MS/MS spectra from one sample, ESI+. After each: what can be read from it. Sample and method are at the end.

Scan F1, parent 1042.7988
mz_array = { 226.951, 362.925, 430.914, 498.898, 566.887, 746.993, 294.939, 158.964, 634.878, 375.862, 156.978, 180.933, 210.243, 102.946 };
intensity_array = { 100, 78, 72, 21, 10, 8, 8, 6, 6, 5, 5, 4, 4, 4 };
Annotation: Reads as salt cluster ion (C15H13O28F3Na15+). Elutes at 1.8 min.

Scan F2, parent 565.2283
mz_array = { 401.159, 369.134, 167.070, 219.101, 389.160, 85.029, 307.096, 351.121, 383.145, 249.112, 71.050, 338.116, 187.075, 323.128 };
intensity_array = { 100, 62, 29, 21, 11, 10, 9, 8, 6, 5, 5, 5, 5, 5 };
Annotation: Fragments: 401.159 C22H25O7+, 369.134 C21H21O6+, 219.101 C13H15O3+, 167.070 C9H11O3+. Likely formula C28H36O12 ([M+H]+, ion C28H37O12+). Elutes at 4.3 min.

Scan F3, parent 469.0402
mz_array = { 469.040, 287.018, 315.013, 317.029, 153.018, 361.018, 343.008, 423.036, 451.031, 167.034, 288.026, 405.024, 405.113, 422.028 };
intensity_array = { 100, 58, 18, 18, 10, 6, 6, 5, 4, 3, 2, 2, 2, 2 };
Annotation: Likely formula C22H12O12 ([M+H]+, ion C22H13O12+). Elutes at 4.3 min.

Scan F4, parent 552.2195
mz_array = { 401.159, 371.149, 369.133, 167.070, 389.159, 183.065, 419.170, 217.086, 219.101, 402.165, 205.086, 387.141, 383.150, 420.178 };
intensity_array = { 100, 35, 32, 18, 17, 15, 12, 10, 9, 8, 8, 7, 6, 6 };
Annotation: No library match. Formula candidates: C23H39NO12P+ 0.26. Elutes at 4.4 min.

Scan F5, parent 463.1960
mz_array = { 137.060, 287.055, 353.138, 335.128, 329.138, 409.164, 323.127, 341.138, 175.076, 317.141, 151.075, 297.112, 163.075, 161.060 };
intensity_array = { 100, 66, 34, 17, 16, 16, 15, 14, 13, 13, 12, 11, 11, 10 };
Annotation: Ion formula probably C24H31O9+. Elutes at 4.5 min.

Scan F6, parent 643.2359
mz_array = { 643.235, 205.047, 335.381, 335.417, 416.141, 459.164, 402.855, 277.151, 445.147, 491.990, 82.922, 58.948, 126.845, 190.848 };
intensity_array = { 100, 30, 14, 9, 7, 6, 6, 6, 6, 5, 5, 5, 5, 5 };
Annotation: Assigned ions: 445.147 C21H26NaO9+, 205.047 C9H10NaO4+. Ion formula probably C31H40NaO13+. Elutes at 4.7 min.

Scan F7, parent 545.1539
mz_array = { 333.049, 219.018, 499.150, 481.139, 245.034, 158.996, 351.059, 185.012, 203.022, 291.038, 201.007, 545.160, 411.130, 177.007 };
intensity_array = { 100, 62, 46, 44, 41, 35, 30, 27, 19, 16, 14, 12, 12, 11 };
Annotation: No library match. No confident formula. Mass differences fit CH2O2 to 499.150, CH2O2 + H2O to 481.139. Elutes at 5.1 min.

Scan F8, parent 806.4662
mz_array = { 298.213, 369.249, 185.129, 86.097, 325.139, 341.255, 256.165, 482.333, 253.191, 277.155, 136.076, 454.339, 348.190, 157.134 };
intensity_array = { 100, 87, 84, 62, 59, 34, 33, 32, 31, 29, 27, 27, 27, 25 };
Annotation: Likely formula C43H67NO13 ([M+H]+, ion C43H68NO13+). This scan alone may not settle the call. Elutes at 5.3 min.

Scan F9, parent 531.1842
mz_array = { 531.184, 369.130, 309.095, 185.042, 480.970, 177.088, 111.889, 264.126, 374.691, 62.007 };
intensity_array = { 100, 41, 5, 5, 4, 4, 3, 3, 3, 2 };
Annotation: Fragments: 369.130 C19H22NaO6+, 309.095 C13H18NaO7+. Ion formula probably C25H32NaO11+. Elutes at 5.6 min.

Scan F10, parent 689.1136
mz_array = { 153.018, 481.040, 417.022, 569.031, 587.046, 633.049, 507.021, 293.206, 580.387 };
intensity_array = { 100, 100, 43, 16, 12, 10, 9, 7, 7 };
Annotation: Fragments: 633.049 C30H17O16+, 587.046 C29H15O14+, 481.040 C23H13O12+, 153.018 C7H5O4+. Ion formula probably C34H25O16+. Elutes at 5.7 min.

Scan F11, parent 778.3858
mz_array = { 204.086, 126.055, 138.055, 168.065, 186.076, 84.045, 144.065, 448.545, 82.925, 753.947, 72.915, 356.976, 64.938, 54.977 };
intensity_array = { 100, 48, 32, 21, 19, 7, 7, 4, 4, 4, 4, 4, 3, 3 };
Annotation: Ion formula probably C36H60NO17+. Elutes at 5.7 min.

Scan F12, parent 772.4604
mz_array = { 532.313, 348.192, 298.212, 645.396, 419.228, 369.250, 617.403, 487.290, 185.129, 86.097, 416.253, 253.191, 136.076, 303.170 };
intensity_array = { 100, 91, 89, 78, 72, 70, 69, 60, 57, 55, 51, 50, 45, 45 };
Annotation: Main product ions: 532.313 C27H42N5O6+, 348.192 C18H26N3O4+, 298.212 C15H28N3O3+. Ion formula probably C39H62N7O9+. Elutes at 5.8 min.

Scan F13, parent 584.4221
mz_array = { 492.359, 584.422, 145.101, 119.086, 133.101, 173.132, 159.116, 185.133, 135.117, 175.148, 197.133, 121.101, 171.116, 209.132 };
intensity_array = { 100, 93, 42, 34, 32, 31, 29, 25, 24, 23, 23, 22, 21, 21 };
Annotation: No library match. Formula candidates: C36H59NO3P+ 0.09. Low-mass fragments fit 173.132 C13H17+, 171.116 C13H15+, 159.116 C12H15+, 145.101 C11H13+, 135.117 C10H15+, 133.101 C10H13+, 121.101 C9H13+, 119.086 C9H11+. Elutes at 7.5 min.

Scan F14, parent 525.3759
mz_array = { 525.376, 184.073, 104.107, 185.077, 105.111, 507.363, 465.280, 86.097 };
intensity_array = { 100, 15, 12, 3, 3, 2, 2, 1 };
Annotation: Ion formula C26H55NO7P+; adduct and structure open. Likely class: Glycerophospholipids. The selected precursor is its M+1 isotope peak. Elutes at 8.3 min.

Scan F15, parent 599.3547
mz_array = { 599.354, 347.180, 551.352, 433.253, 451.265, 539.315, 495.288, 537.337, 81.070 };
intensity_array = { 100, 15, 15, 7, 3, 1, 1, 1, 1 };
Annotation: Ion formula C33H52NaO8+; adduct and structure open. Another ion of the same compound would help confirm this. Elutes at 8.3 min.

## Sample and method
Species: Vaccinium macrocarpon
Instrument: Orbitrap Fusion
Material: stem
Setting: botanical garden, adult live plants
Title: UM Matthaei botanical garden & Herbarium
